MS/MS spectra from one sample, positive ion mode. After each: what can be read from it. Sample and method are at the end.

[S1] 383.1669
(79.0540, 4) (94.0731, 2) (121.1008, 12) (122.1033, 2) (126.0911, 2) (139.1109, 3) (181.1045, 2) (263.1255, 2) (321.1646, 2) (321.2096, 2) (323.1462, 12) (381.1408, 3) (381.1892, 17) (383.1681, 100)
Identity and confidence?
Best ion formula, uncertain: C17H28NaO8+. A better scan would help confirm this. Elutes at 276 s.
Annotated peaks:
m/z 383.1681 C17H28NaO8+ (precursor)
m/z 323.1462 C15H24NaO6+ loss of C2H4O2
m/z 263.1255 C13H20NaO4+
m/z 139.1109 C9H15O+
m/z 121.1008 C9H13+
m/z 79.0540 C6H7+

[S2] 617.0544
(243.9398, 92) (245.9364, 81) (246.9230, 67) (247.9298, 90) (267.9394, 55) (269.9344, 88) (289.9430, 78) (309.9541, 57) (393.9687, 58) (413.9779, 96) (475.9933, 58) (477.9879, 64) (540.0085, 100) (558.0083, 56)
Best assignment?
Reads as inorganic or metal-containing ion. A better scan would help confirm this. Elutes at 275 s.

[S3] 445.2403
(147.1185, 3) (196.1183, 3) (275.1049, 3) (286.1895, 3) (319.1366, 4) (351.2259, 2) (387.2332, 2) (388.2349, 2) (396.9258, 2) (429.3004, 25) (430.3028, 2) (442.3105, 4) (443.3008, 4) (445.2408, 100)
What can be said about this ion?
Best ion formula, uncertain: C20H38NaO9+. A better scan would help confirm this. Elutes at 298 s.

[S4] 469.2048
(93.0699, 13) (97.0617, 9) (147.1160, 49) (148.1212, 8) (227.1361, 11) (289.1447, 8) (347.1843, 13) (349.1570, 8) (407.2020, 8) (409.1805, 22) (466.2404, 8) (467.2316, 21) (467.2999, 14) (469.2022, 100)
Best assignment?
Best ion formula, uncertain: C21H34NaO10+. A better scan would help confirm this. Elutes at 290 s.

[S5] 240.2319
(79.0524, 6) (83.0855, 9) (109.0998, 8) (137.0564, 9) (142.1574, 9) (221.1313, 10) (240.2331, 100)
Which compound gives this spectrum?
Best ion formula, uncertain: C15H30NO+. A better scan would help confirm this. Elutes at 283 s.

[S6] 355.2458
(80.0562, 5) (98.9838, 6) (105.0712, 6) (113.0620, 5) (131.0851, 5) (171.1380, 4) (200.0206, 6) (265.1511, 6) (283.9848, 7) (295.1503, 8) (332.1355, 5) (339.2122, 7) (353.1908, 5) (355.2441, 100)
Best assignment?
Best ion formula, uncertain: C18H36NaO5+. Another ion of the same compound would help confirm this. Elutes at 285 s.

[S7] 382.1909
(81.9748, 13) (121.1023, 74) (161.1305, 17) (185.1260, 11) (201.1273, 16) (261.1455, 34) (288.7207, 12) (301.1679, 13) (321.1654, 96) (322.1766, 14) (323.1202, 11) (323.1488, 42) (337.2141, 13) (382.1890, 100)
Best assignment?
Best ion formula, uncertain: C18H30NaO7+. What was isolated is the M+1 isotope of that ion. Elutes at 279 s.

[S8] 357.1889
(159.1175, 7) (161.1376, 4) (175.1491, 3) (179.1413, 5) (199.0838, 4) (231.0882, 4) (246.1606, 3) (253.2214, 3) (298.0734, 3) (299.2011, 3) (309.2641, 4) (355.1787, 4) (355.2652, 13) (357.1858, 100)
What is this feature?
Fragments with one fitting formula: 159.1175 C12H15+. Elutes at 294 s.

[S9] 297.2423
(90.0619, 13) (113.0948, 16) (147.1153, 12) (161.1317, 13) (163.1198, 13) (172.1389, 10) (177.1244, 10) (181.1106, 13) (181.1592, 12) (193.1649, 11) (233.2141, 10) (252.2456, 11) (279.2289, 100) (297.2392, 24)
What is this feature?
Ion formula C18H33O3+; adduct and structure open. Elutes at 286 s.

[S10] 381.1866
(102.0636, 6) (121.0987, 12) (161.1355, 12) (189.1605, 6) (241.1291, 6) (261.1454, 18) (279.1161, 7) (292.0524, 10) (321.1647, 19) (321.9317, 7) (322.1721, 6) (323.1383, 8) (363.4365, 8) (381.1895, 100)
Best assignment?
Ion formula C18H30NaO7+; adduct and structure open. A better scan would help confirm this. Elutes at 286 s.

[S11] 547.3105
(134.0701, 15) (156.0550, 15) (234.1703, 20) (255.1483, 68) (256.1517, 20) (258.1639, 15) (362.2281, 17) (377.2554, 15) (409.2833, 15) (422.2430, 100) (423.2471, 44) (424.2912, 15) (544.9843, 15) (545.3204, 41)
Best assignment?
Fragments with one fitting formula: 156.0550 C9H6N3+. Elutes at 284 s.

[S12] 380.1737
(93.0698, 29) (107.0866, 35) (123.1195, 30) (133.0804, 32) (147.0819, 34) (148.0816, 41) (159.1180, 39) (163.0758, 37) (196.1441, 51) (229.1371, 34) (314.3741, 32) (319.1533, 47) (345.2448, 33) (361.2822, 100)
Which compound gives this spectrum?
Fragments with one fitting formula: 93.0698 C7H9+. Elutes at 271 s.

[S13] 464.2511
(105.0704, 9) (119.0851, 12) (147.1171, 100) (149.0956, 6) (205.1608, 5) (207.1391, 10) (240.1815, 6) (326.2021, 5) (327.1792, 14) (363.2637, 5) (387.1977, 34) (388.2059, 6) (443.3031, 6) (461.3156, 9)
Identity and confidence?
Best ion formula, uncertain: C21H38NO10+. A better scan would help confirm this. Elutes at 292 s.
Annotated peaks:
m/z 327.1792 C17H27O6+
m/z 149.0956 C10H13O+
m/z 147.1171 C11H15+
m/z 119.0851 C9H11+
m/z 105.0704 C8H9+

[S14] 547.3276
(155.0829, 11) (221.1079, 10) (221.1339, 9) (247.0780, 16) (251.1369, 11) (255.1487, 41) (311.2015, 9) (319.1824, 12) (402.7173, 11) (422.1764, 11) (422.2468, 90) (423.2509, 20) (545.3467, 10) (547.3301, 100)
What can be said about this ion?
Best ion formula, uncertain: C32H43N4O4+. Likely class: Tetrapyrroles and derivatives. A better scan would help confirm this. Elutes at 280 s.
Annotated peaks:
m/z 547.3301 C32H43N4O4+ (precursor)
m/z 422.2468 C30H32NO+
m/z 311.2015 C21H27O2+
m/z 255.1487 C16H19N2O+
m/z 221.1079 C15H13N2+

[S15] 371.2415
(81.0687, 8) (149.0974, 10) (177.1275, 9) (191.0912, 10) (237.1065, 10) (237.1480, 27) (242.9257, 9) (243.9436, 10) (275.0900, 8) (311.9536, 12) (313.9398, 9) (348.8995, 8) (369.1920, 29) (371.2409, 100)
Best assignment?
No annotation. Elutes at 276 s.

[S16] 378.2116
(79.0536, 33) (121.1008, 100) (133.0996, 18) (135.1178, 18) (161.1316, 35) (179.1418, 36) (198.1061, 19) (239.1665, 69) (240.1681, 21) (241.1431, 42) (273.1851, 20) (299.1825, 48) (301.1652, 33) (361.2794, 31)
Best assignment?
Best ion formula, uncertain: C17H32NO8+. A better scan would help confirm this. Elutes at 278 s.

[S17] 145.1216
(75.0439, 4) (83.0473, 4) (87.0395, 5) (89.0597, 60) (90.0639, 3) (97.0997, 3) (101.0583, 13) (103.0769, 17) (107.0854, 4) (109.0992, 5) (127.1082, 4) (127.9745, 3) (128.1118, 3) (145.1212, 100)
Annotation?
Ion C8H17O2+, likely [M+H]+ of C8H16O2; structure open. A better scan would help confirm this. Elutes at 277 s.
Possible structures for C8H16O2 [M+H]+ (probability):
octanoate, CCCCCCCC(=O)O (0.18)
Methyl heptanoate, CCCCCCC(=O)OC (0.07)
Hexyl acetate, CCCCCCOC(C)=O (0.06)
none of these (0.69)
Annotated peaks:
m/z 145.1212 C8H17O2+ (precursor)
m/z 75.0439 C3H7O2+ loss of C5H10

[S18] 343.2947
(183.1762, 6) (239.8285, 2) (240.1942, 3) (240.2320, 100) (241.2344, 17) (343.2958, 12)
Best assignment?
Best ion formula, uncertain: C19H39N2O3+. Likely class: Carboxylic acids and derivatives. A better scan would help confirm this. Elutes at 279 s.
Annotated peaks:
m/z 343.2958 C19H39N2O3+ (precursor)
m/z 240.2320 C15H30NO+

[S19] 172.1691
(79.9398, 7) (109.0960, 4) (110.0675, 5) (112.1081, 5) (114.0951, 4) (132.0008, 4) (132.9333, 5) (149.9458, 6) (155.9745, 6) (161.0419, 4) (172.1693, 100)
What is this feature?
Best ion formula, uncertain: C10H22NO+. A better scan would help confirm this. Elutes at 287 s.

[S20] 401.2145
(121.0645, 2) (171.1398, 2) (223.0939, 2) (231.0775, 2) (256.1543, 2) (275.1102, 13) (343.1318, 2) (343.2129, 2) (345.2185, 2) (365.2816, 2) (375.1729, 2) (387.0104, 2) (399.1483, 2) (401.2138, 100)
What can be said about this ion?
Ion formula C18H34NaO8+; adduct and structure open. A better scan would help confirm this. Elutes at 296 s.

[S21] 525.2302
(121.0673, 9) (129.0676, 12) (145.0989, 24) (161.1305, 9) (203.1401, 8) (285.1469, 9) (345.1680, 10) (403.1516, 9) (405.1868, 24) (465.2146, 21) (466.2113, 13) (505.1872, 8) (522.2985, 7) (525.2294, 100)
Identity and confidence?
Best ion formula, uncertain: C24H38NaO11+. Elutes at 290 s.

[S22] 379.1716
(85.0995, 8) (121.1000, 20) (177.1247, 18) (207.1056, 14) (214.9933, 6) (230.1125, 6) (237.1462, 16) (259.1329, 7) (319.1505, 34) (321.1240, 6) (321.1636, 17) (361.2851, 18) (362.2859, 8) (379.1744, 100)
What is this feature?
Ion formula C18H28NaO7+; adduct and structure open. A better scan would help confirm this. Elutes at 275 s.

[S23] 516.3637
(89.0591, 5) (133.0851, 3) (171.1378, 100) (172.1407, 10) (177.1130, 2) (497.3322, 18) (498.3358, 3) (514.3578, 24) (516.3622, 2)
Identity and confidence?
Candidate ion formulas, none certain: C26H50N3O7+ (score 0.10, explains 51%). Elutes at 298 s.

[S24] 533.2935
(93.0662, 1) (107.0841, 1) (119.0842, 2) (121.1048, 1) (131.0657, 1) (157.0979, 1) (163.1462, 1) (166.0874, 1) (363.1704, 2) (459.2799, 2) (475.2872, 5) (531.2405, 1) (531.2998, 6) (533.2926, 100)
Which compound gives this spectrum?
Ion formula C24H46NaO11+; adduct and structure open. A better scan would help confirm this. Elutes at 299 s.

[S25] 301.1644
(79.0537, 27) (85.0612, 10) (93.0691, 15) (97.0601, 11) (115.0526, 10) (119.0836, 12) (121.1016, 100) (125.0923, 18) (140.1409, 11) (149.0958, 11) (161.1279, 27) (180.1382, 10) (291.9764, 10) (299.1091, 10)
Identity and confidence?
Best ion formula, uncertain: C15H25O6+. Elutes at 278 s.
Possible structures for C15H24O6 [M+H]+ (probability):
trimethyl 1,3,5-trimethylcyclohexane-1,3,5-tricarboxylate, COC(=O)C1(C)CC(C)(C(=O)OC)CC(C)(C(=O)OC)C1 (0.15)
trimethyl 1,1,3-trimethylhex-5-ene-1,3,5-tricarboxylate, C=C(CC(C)(CC(C)(C)C(=O)OC)C(=O)OC)C(=O)OC (0.04)
none of these (0.81)
Annotated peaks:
m/z 149.0958 C10H13O+
m/z 121.1016 C9H13+
m/z 93.0691 C7H9+
m/z 79.0537 C6H7+

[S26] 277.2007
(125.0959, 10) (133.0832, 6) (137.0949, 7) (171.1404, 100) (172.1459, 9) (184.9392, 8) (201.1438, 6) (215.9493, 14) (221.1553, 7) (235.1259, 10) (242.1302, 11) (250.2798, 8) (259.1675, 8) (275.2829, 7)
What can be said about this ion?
Best ion formula, uncertain: C14H29O5+. A better scan would help confirm this. Much of the strong signal is not assigned to this ion. Elutes at 289 s.

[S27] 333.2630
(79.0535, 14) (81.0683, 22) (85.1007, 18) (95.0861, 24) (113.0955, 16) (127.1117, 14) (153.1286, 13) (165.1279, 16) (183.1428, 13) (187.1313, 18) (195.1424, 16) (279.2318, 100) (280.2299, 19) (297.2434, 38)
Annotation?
Ion C18H37O5+, likely [M+H]+ of C18H36O5; structure open. A better scan would help confirm this. Elutes at 285 s.
Annotated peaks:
m/z 297.2434 C18H33O3+ loss of 2 H2O
m/z 279.2318 C18H31O2+ loss of 3 H2O
m/z 165.1279 C11H17O+
m/z 127.1117 C8H15O+
m/z 113.0955 C7H13O+
m/z 95.0861 C7H11+
m/z 85.1007 C6H13+
m/z 79.0535 C6H7+

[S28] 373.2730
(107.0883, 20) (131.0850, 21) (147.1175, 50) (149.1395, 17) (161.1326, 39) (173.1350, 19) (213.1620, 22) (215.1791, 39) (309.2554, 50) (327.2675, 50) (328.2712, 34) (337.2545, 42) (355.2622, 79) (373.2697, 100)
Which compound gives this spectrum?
Candidate ion formulas, none certain: C24H37O3+ (score 0.95, explains 53%). If C24H37O3+: fragment formulas: 355.2622 C24H35O2+, 327.2675 C23H35O+, 309.2554 C23H33+, 215.1791 C16H23+, 161.1326 C12H17+, 147.1175 C11H15+, 131.0850 C10H11+. Precursor loses H2O to 355.2622, CH2O2 to 327.2675, CH2O2 + H2O to 309.2554. Elutes at 294 s.

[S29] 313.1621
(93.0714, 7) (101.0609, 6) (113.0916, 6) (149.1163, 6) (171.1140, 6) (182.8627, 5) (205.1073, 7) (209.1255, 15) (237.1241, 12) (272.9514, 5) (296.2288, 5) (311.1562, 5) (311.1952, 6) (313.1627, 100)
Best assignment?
Best ion formula, uncertain: C14H26NaO6+. A better scan would help confirm this. Elutes at 290 s.

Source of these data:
Species: Homo sapiens
Acquired on: maXis
Study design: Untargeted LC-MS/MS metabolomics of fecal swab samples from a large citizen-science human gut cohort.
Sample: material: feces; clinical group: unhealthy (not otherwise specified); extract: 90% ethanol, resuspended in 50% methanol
Title: AmericanGut3K dataset
